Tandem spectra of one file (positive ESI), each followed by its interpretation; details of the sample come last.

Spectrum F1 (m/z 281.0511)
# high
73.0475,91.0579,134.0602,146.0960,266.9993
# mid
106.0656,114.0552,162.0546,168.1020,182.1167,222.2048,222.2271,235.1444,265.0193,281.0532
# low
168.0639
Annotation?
Reads as siloxane background ion. Estimated probability 0.95. RT 3.9 min.

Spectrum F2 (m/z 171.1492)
# high
72.0450 [C3H6NO+ loss of C6H13N],83.0860 [C6H11+ loss of C3H8N2O],89.0714 [C3H9N2O+ loss of C6H10],171.1491 [C9H19N2O+ (precursor)]
# mid
55.0549 [C4H7+ loss of C5H12N2O],100.1123 [C6H14N+ loss of C3H5NO]
# low
143.0861
Annotation?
Likely formula C9H18N2O ([M+H]+, ion C9H19N2O+). Estimated probability 0.90. RT 4.0 min.
Candidates for C9H18N2O [M+H]+, with the chance of each: 3-Cyclohexyl-1,1-dimethylurea, CN(C)C(=O)NC1CCCCC1 0.28; not listed 0.72

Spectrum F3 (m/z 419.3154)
# high
57.0706 [C4H9+],71.0861 [C5H11+],85.1016 [C6H13+],149.0234 [C8H5O3+]
# mid
219.0065,219.0324,265.8475
What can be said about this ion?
Likely formula C26H42O4 ([M+H]+, ion C26H43O4+). Class: Benzene and substituted derivatives. Estimated probability 0.97. RT 4.0 min.
Candidates for C26H42O4 [M+H]+, with the chance of each: Diisononyl phthalate, CC(C)CCCCCCOC(=O)c1ccccc1C(=O)OCCCCCCC(C)C 0.30; Bis(3,5,5-trimethylhexyl) phthalate, CC(CCOC(=O)c1ccccc1C(=O)OCCC(C)CC(C)(C)C)CC(C)(C)C 0.05; bis(2,4-dimethylheptyl) benzene-1,2-dicarboxylate, CCCC(C)CC(C)COC(=O)c1ccccc1C(=O)OCC(C)CC(C)CCC 0.03; not listed 0.62

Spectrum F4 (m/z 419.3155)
# high
57.0705 [C4H9+],71.0861 [C5H11+],85.1017 [C6H13+],149.0234 [C8H5O3+],182.0958,210.0916,373.1539
# mid
115.0546 [C9H7+],121.0647 [C8H9O+],165.0698 [C13H9+],225.1025,238.1232,253.0964,345.1592
# low
89.0792
Best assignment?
Likely formula C26H42O4 ([M+H]+, ion C26H43O4+). Class: Benzene and substituted derivatives. Estimated probability 0.93. RT 4.1 min.
Candidates for C26H42O4 [M+H]+, with the chance of each: Diisononyl phthalate, CC(C)CCCCCCOC(=O)c1ccccc1C(=O)OCCCCCCC(C)C 0.30; Bis(3,5,5-trimethylhexyl) phthalate, CC(CCOC(=O)c1ccccc1C(=O)OCCC(C)CC(C)(C)C)CC(C)(C)C 0.05; bis(2,4-dimethylheptyl) benzene-1,2-dicarboxylate, CCCC(C)CC(C)COC(=O)c1ccccc1C(=O)OCC(C)CC(C)CCC 0.03; not listed 0.62

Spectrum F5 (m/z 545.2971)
# high
70.0657 [C4H8N+],72.0814 [C4H10N+],263.1392 [C14H19N2O3+]
# mid
86.0969 [C5H12N+]
# low
57.0625,416.4259
Best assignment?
Likely formula C28H40N4O7 ([M+H]+, ion C28H41N4O7+). Estimated probability 0.86. RT 4.1 min.

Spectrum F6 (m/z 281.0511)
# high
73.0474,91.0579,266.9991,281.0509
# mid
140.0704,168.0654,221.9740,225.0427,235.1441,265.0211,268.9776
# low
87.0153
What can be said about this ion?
Reads as siloxane background ion. Estimated probability 0.95. RT 4.1 min.

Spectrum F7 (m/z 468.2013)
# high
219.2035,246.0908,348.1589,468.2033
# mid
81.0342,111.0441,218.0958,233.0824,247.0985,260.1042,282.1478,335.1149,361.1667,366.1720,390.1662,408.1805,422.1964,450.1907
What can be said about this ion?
Precursor loses H2O to 450.1907, CH2O2 to 422.1964, C2H4O2 to 408.1805. By mass alone: 111.0441 C6H7O2+. RT 4.1 min.

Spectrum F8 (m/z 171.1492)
# high
72.0450 [C3H6NO+ loss of C6H13N],83.0861 [C6H11+ loss of C3H8N2O],89.0714 [C3H9N2O+ loss of C6H10],171.1492 [C9H19N2O+ (precursor)]
# mid
55.0549 [C4H7+ loss of C5H12N2O],100.1123 [C6H14N+ loss of C3H5NO]
# low
97.1016,148.9768
Which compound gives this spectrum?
Likely formula C9H18N2O ([M+H]+, ion C9H19N2O+). Estimated probability 0.90. RT 4.2 min.
Candidates for C9H18N2O [M+H]+, with the chance of each: 3-Cyclohexyl-1,1-dimethylurea, CN(C)C(=O)NC1CCCCC1 0.28; not listed 0.72

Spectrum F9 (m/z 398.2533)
# high
60.0450 [C2H6NO+],74.0971 [C4H12N+],95.0859 [C7H11+],106.0502 [C3H8NO3+],151.1116 [C10H15O+],275.1991,293.2103
# mid
67.0546 [C5H7+],71.0858 [C5H11+],88.0397 [C3H6NO2+],93.0701 [C7H9+],99.0806 [C6H11O+],109.1014 [C8H13+],119.0853 [C9H11+],133.1006 [C10H13+],155.1065 [C9H15O2+],177.1269 [C12H17O+],380.2398
What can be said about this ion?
Likely formula C21H35NO6 ([M+H]+, ion C21H36NO6+). Class: Carboxylic acids and derivatives. Estimated probability 0.85. RT 4.2 min.

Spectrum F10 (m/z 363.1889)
# high
218.1997,250.1048 [C11H17NNaO4+ loss of C6H11NO],363.1886 [C17H28N2NaO5+ (precursor)]
# mid
303.3413
# low
52.9616,63.0192,87.9777,116.0090,317.1801,319.1958
Annotation?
Likely formula C17H28N2O5 ([M+Na]+, ion C17H28N2NaO5+). Estimated probability 0.74. RT 4.2 min.

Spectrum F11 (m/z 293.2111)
# high
67.0548 [C5H7+],81.0704 [C6H9+],93.0700 [C7H9+],95.0494 [C6H7O+ loss of C12H22O2],95.0857 [C7H11+ loss of C11H18O3],107.0854 [C8H11+ loss of C10H18O3],151.1120 [C10H15O+ loss of C8H14O2],247.0865,265.0968,275.1983,293.2110 [C18H29O3+ (precursor)]
# mid
55.0548 [C4H7+],71.0858 [C5H11+],79.0547 [C6H7+],97.1012 [C7H13+ loss of C11H16O3],105.0698 [C8H9+ loss of C10H20O3],109.1010 [C8H13+ loss of C10H16O3],219.0914
What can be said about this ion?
Ion formula C18H29O3+; adduct and structure open. Estimated probability 0.98. RT 4.2 min.

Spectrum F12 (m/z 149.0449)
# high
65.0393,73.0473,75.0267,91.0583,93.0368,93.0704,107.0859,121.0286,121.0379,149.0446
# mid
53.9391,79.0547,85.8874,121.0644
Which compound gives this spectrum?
By mass alone: 79.0547 C6H7+. RT 4.2 min.

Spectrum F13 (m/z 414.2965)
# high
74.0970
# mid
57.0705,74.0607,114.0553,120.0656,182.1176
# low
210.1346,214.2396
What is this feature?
Tentative formulas, best first: C21H40N3O5+ (93% of fragment height). The first would be C21H39N3O5 as [M+H]+. Assuming C21H40N3O5+: main product ions: 210.1346 C8H20NO5+, 182.1176 C10H16NO2+, 120.0656 C4H10NO3+, 114.0553 C5H8NO2+, 74.0970 C4H12N+, 74.0607 C3H8NO+, 57.0705 C4H9+. RT 4.2 min.

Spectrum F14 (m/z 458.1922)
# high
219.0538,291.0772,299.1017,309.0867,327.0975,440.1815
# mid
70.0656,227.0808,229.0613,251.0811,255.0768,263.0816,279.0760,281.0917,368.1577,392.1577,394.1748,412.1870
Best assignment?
Likely formula C23H27N3O7 ([M+H]+, ion C23H28N3O7+). RT 4.2 min.

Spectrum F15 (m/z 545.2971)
# high
70.0658 [C4H8N+],72.0814 [C4H10N+],263.1392 [C14H19N2O3+]
# mid
219.8570,219.8846
# low
86.0968,263.1096,303.3316
What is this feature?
Tentative composition C28H41N4O7+. Estimated probability 0.86. RT 4.2 min.

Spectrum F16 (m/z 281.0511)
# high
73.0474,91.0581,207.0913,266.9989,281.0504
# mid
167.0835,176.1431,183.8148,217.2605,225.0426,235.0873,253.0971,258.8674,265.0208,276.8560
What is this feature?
Reads as siloxane background ion. Estimated probability 0.95. RT 4.2 min.

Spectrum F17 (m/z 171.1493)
# high
72.0450 [C3H6NO+ loss of C6H13N],83.0860 [C6H11+ loss of C3H8N2O],89.0714 [C3H9N2O+ loss of C6H10],171.1492 [C9H19N2O+ (precursor)]
# mid
55.0550 [C4H7+ loss of C5H12N2O],100.1125 [C6H14N+ loss of C3H5NO]
# low
69.0704 [C5H9+ loss of C4H10N2O],148.9764
Annotation?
Likely formula C9H18N2O ([M+H]+, ion C9H19N2O+). Estimated probability 0.90. RT 4.3 min.
Candidates for C9H18N2O [M+H]+, with the chance of each: 3-Cyclohexyl-1,1-dimethylurea, CN(C)C(=O)NC1CCCCC1 0.28; not listed 0.72

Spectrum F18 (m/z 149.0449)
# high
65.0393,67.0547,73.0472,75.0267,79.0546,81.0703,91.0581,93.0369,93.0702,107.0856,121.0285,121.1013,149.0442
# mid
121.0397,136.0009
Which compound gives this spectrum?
By mass alone: 79.0546 C6H7+. RT 4.3 min.

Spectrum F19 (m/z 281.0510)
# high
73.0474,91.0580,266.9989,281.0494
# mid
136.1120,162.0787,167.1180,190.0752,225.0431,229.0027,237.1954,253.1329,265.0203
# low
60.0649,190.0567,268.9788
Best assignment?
Reads as siloxane background ion. Estimated probability 0.95. RT 4.3 min.

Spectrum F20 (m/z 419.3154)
# high
57.0706 [C4H9+],71.0861 [C5H11+],85.1017 [C6H13+],149.0234 [C8H5O3+]
# mid
219.2560,303.3227
# low
86.0714,274.1429
Best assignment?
Likely formula C26H42O4 ([M+H]+, ion C26H43O4+). Class: Benzene and substituted derivatives. Estimated probability 0.97. RT 4.3 min.
Candidates for C26H42O4 [M+H]+, with the chance of each: Diisononyl phthalate, CC(C)CCCCCCOC(=O)c1ccccc1C(=O)OCCCCCCC(C)C 0.30; Bis(3,5,5-trimethylhexyl) phthalate, CC(CCOC(=O)c1ccccc1C(=O)OCCC(C)CC(C)(C)C)CC(C)(C)C 0.05; bis(2,4-dimethylheptyl) benzene-1,2-dicarboxylate, CCCC(C)CC(C)COC(=O)c1ccccc1C(=O)OCC(C)CC(C)CCC 0.03; not listed 0.62

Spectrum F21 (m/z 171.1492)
# high
72.0450 [C3H6NO+ loss of C6H13N],83.0862 [C6H11+ loss of C3H8N2O],89.0714 [C3H9N2O+ loss of C6H10],171.1493 [C9H19N2O+ (precursor)]
# mid
55.0549 [C4H7+ loss of C5H12N2O],100.1126 [C6H14N+ loss of C3H5NO]
# low
69.0704 [C5H9+ loss of C4H10N2O],97.1014,148.9767
Identity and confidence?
Likely formula C9H18N2O ([M+H]+, ion C9H19N2O+). Estimated probability 0.89. RT 4.4 min.
Candidates for C9H18N2O [M+H]+, with the chance of each: 3-Cyclohexyl-1,1-dimethylurea, CN(C)C(=O)NC1CCCCC1 0.28; not listed 0.72

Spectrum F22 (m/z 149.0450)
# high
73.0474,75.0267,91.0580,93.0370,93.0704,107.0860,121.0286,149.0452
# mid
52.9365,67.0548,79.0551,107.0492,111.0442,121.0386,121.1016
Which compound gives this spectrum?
By mass alone: 111.0442 C6H7O2+. RT 4.4 min.

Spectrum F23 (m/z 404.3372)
# high
74.0970 [C4H12N+]
# mid
57.0705 [C4H9+]
# low
101.0653,168.8388,286.7105
Identity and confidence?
Tentative composition C22H46NO5+. Estimated probability 0.89. RT 4.4 min.
Candidates for C22H42O5 [M+NH4]+, with the chance of each: hexyl 2-(2-dodecoxy-2-oxoethoxy)acetate, CCCCCCCCCCCCOC(=O)COCC(=O)OCCCCCC 0.08; dodecyl 2-[2-(2-methylpentoxy)-2-oxoethoxy]acetate, CCCCCCCCCCCCOC(=O)COCC(=O)OCC(C)CCC 0.06; hexadecyl 2,4-dihydroxy-2-methyl-3-oxopentanoate, CCCCCCCCCCCCCCCCOC(=O)C(C)(O)C(=O)C(C)O 0.03; not listed 0.83

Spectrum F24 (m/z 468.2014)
# high
111.0442 [C6H7O2+],468.2012 [C26H30NO7+ (precursor)]
# mid
81.0338 [C5H5O+],83.0497 [C5H7O+],95.0494 [C6H7O+],109.0289 [C6H5O2+],219.1044 [C16H13N+•],233.0824,246.0903,247.0997 [C17H13NO+•],248.1095,319.1077,334.1804 [C22H24NO2+ loss of C4H6O5],348.1586 [C19H24O6+•],361.1675 [C23H23NO3+•],362.1749 [C23H24NO3+ loss of C3H6O4],390.1694 [C21H26O7+•],422.1932
What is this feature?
Tentative composition C26H30NO7+. Estimated probability 0.83. RT 4.4 min.

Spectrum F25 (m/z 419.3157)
# high
57.0706 [C4H9+],71.0861 [C5H11+],85.1016 [C6H13+],149.0233 [C8H5O3+]
# low
121.0485,248.7222,277.1350
Best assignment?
Likely formula C26H42O4 ([M+H]+, ion C26H43O4+). Class: Benzene and substituted derivatives. Estimated probability 0.97. RT 4.4 min.
Candidates for C26H42O4 [M+H]+, with the chance of each: Diisononyl phthalate, CC(C)CCCCCCOC(=O)c1ccccc1C(=O)OCCCCCCC(C)C 0.30; Bis(3,5,5-trimethylhexyl) phthalate, CC(CCOC(=O)c1ccccc1C(=O)OCCC(C)CC(C)(C)C)CC(C)(C)C 0.05; bis(2,4-dimethylheptyl) benzene-1,2-dicarboxylate, CCCC(C)CC(C)COC(=O)c1ccccc1C(=O)OCC(C)CC(C)CCC 0.03; not listed 0.62

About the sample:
The study covers: Botrytis cinerea, Bacillus subtilis
Instrument: Q Exactive HF
Preparation in this study: Cell pellets extracted with 80% methanol; supernatants extracted with ethyl acetate; dried. UHPLC C18 (Kinetex 50x1 mm), 5 min water/acetonitrile formic acid gradient, Q Exactive HF, positive HESI, DDA.
Method: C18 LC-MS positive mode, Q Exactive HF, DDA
Project: Botrytis-Bacillus - Interaction
MassIVE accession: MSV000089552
